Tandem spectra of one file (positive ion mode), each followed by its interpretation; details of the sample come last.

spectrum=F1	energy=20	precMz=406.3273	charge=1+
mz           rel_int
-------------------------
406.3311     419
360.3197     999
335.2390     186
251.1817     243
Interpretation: Tentative composition C23H45NNaO3+. This ion alone may not settle the call. RT 19.8 min.

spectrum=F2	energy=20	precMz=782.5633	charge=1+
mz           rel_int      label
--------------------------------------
782.5640     657          C44H81NO8P+ (precursor)
780.6082     99
780.5508     478
780.5040     86
616.5016     62           C35H71NO5P+ (C9H10O3 lost)
598.4794     95
597.4803     74
577.5106     75
575.5024     114          C37H67O4+
501.3441     65
300.1945     69           C19H26NO2+
184.0726     999          C5H15NO4P+
166.0634     59
146.9807     452
144.0782     90
124.9999     86           C2H6O4P+
86.0975      62
60.0442      117          C2H6NO+
Interpretation: Tentative composition C44H81NO8P+. Likely class: Glycerophospholipids. (p = 0.70). RT 19.7 min.

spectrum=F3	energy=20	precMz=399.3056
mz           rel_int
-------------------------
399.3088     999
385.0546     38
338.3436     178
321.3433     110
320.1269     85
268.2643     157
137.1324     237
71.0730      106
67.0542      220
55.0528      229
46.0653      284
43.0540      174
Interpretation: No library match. No formula scored well. By mass alone: 137.1324 C10H17+, 67.0542 C5H7+, 46.0653 C2H8N+, 43.0540 C3H7+. RT 19.8 min.

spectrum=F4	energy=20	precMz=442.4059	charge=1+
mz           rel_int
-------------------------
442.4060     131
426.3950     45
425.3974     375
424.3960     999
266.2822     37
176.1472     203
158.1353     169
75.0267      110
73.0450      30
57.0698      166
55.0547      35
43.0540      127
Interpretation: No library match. No formula scored well. Mass differences fit H2O to 424.3960. By mass alone: 57.0698 C4H9+, 43.0540 C3H7+. RT 19.8 min.

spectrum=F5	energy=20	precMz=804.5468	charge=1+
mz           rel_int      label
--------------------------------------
804.5501     999          C44H80NNaO8P+ (precursor)
745.4767     143          C41H71NaO8P+ (C3H9N lost)
721.5720     92
624.0026     89
622.4724     135
621.4838     366
603.5257     100
600.5104     89
529.4687     175
489.2321     148
270.2289     89
225.0413     100          C13H7NO3+•
184.0840     89
157.1019     105
146.9918     113
146.9805     172          C2H5NaO4P+
133.1006     132          C10H13+
129.0692     94           C10H9+
Interpretation: C44H80NNaO8P+; most likely C44H80NO8P as [M+Na]+. No structure assigned. A better scan would help confirm this. (p = 0.84). RT 19.7 min.

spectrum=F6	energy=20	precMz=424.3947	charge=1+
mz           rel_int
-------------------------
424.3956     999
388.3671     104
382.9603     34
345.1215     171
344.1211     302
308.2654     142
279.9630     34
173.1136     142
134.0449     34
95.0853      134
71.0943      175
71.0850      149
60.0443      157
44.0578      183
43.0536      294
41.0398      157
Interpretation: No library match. No formula scored well. By mass alone: 95.0853 C7H11+, 71.0850 C5H11+, 60.0443 C2H6NO+, 43.0536 C3H7+. RT 19.8 min.

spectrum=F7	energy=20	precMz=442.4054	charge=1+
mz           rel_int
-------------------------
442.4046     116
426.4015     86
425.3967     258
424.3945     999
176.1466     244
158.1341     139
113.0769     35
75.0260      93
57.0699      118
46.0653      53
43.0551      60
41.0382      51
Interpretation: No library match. Ranked ion formulas (unconfirmed): C27H56NOS+, score 0.29. Mass differences fit H2O to 424.3945. By mass alone: 57.0699 C4H9+, 46.0653 C2H8N+, 41.0382 C3H5+. RT 19.8 min.

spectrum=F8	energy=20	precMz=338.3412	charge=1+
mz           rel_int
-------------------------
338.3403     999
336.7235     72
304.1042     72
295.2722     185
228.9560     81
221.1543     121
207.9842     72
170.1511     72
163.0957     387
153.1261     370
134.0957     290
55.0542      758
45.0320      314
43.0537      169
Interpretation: Tentative composition C22H44NO+. A better scan would help confirm this. RT 19.8 min.

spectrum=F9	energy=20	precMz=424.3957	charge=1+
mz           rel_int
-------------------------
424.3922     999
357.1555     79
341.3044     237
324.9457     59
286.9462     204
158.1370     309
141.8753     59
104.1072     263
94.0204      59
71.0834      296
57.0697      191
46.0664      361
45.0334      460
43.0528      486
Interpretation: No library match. No formula scored well. By mass alone: 57.0697 C4H9+, 45.0334 C2H5O+. RT 19.8 min.

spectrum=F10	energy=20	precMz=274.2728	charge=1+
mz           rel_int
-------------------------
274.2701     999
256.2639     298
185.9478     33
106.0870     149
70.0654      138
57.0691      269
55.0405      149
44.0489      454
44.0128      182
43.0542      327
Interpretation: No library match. No formula scored well. By mass alone: 70.0654 C4H8N+, 57.0691 C4H9+, 44.0489 C2H6N+, 43.0542 C3H7+. Possible markers: 70.0654 (proline immonium). RT 19.8 min.

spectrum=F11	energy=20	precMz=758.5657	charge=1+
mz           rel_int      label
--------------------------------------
758.5637     283          C42H81NO8P+ (precursor)
756.8746     61
756.5767     83
459.3117     63
393.2271     49
375.0939     57
369.3467     113
349.2003     55           C20H29O5+
313.2722     52           C19H37O3+
295.2234     65
282.0497     54
186.0782     63
184.0727     999          C5H15NO4P+
167.0696     104          C9H11O3+
149.1266     134
146.9793     49
124.9984     57           C2H6O4P+
93.0687      91           C7H9+
Interpretation: C42H81NO8P+; most likely C42H80NO8P as [M+H]+. No structure assigned. (p = 0.84). RT 19.8 min.

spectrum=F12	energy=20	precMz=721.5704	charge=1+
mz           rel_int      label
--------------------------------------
721.5717     999          C45H78NaO5+ (precursor)
719.5926     87
719.5534     406
705.6717     69
663.4416     82
495.2640     248
441.3485     64
356.2374     74
355.1865     67           C20H28NaO4+
354.2314     141
353.2289     799          C18H34NaO5+
351.2118     186          C18H32NaO5+
335.1770     70
257.2253     64           C19H29+
222.1160     79
195.0994     67
86.0963      74
60.0804      65
Interpretation: Tentative composition C45H78NaO5+. This ion alone may not settle the call. (p = 0.65). RT 19.8 min.

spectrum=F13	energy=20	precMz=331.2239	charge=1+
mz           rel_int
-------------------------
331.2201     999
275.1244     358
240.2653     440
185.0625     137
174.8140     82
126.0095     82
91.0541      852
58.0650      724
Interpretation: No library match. No formula scored well. By mass alone: 91.0541 C7H7+, 58.0650 C3H8N+. Possible markers: 91.0541 (benzyl or tropylium). RT 19.8 min.

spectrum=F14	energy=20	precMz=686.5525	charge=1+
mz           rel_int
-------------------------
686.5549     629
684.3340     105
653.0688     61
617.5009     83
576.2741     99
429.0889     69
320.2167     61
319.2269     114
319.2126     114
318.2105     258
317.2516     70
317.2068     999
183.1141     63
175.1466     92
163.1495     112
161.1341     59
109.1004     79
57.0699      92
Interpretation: Likely the lipid CE 18:3;O (C45H74O3, [M+Na]+). What was isolated is the M+1 isotope of that ion. (p = 0.75) The spectrum may be mixed. RT 19.7 min.

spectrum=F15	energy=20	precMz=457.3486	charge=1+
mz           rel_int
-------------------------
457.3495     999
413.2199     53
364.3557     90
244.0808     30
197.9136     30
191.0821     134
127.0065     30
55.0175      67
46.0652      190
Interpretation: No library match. No formula scored well. By mass alone: 55.0175 C3H3O+, 46.0652 C2H8N+. RT 19.8 min.

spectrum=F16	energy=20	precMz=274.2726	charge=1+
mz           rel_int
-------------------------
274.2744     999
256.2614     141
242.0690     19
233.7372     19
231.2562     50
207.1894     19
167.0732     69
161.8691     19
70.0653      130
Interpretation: The ion is C16H36NO2+. RT 19.8 min.

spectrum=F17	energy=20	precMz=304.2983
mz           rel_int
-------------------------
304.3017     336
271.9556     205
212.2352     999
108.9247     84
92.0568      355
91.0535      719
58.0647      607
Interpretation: The ion is C21H38N+. A better scan would help confirm this. RT 19.8 min.

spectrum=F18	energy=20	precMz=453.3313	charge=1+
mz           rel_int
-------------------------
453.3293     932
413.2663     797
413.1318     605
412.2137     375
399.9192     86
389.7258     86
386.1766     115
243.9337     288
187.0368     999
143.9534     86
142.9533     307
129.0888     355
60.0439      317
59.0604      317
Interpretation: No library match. No formula scored well. By mass alone: 60.0439 C2H6NO+, 59.0604 C2H7N2+. RT 19.8 min.

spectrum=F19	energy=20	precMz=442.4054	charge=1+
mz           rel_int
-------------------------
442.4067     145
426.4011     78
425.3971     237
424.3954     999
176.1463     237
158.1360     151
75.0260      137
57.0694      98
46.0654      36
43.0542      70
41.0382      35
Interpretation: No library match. Ranked ion formulas (unconfirmed): C27H56NOS+, score 0.24. Mass differences fit H2O to 424.3954. By mass alone: 57.0694 C4H9+, 43.0542 C3H7+. RT 19.8 min.

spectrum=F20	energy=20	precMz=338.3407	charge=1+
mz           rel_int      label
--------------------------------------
338.3407     339          C22H44NO+ (precursor)
205.1965     517
203.1528     76
131.0696     517
125.1397     330
91.0900      76
70.0628      76
69.0690      423          C5H9+
55.0542      999          C4H7+
43.0537      838          C3H7+
Interpretation: Tentative composition C22H44NO+. (p = 0.78). RT 19.8 min.

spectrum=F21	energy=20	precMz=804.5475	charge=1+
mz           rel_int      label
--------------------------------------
804.5460     999          C44H80NNaO8P+ (precursor)
802.8735     120
747.4764     112          C40H71NNaO8P+•
647.4690     94
624.5311     125
623.4876     99
622.4880     122
621.5378     112
621.4855     333          C41H65O4+ (C3H15NNaO4P lost)
606.5400     140          C36H73NNaO4+ (C8H7O4P lost)
599.5001     169
489.2405     104
469.2918     94
371.2248     94
184.0700     143
146.9809     578          C2H5NaO4P+
57.0691      107          C4H9+
46.0665      130
Interpretation: Likely the lipid PC O-36:5;O (C44H80NO8P, [M+Na]+). (p = 0.74). RT 19.7 min.

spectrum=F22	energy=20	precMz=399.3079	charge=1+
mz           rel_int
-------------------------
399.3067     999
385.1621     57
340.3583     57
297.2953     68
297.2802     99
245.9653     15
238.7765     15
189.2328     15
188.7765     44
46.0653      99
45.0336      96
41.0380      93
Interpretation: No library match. No formula scored well. By mass alone: 46.0653 C2H8N+, 45.0336 C2H5O+, 41.0380 C3H5+. RT 19.8 min.

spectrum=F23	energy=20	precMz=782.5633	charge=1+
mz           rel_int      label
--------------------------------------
782.5604     353          C44H81NO8P+ (precursor)
780.5457     301
780.3401     65
721.5384     57
721.4683     64
612.4666     48
600.4974     44
599.5036     41
598.4923     139          C35H69NO4P+ (C9H12O4 lost)
597.4837     103
576.4971     66           C36H66NO4+
441.2357     72
185.0749     192
184.0727     999          C5H15NO4P+
146.9811     319
86.0991      43
60.0804      79           C3H10N+
60.0441      138          C2H6NO+
Interpretation: Tentative composition C44H81NO8P+. (p = 0.70). RT 19.7 min.

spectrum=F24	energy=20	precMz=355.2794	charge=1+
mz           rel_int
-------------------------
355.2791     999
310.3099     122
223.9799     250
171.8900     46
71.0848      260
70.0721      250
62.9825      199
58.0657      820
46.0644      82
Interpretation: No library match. No formula scored well. By mass alone: 71.0848 C5H11+, 46.0644 C2H8N+. RT 19.7 min.

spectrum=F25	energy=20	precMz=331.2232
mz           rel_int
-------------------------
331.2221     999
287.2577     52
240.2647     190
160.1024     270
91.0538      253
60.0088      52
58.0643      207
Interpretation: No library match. No formula scored well. By mass alone: 91.0538 C7H7+, 58.0643 C3H8N+. Possible markers: 91.0538 (benzyl or tropylium). RT 19.8 min.

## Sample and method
Sample origin: Homo sapiens
Instrument: Bruker TIMS tof MS
Extract: FASP residue (concentrate)
Material: urine
Run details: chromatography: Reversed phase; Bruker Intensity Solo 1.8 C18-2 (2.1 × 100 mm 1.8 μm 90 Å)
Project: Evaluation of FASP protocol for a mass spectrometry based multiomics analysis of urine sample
